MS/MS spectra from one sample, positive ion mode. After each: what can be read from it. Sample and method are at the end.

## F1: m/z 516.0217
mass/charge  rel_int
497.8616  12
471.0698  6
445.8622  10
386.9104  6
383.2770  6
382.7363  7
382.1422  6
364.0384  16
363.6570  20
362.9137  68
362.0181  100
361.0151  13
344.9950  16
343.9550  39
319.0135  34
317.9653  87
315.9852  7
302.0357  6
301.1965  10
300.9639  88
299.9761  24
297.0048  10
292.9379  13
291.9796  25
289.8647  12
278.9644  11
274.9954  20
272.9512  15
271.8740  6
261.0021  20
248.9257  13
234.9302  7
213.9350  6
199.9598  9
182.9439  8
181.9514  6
Reads as inorganic or metal-containing ion. Retention time: 75 s.

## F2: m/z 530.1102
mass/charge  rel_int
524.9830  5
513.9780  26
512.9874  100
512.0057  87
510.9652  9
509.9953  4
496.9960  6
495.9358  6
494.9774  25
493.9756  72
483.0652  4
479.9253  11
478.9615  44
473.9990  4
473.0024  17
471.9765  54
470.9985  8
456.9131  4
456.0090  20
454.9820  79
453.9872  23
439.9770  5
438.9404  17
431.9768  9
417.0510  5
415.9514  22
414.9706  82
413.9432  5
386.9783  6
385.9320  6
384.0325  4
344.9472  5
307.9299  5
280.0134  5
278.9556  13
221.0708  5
Reads as inorganic or metal-containing ion. Retention time: 301 s.

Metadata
Source: Fungi
Acquired on: amaZon X
Preparation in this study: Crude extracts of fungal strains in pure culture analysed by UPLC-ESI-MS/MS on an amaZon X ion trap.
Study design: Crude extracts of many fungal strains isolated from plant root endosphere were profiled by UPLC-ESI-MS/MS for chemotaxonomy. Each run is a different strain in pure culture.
Sample metadata: setting: root endosphere isolate; method: UPLC-ESI-MS/MS, amaZon X; material: crude extract of pure fungal culture
Study: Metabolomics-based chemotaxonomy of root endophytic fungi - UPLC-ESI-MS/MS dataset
Tags: Endophytes, Fungi
MassIVE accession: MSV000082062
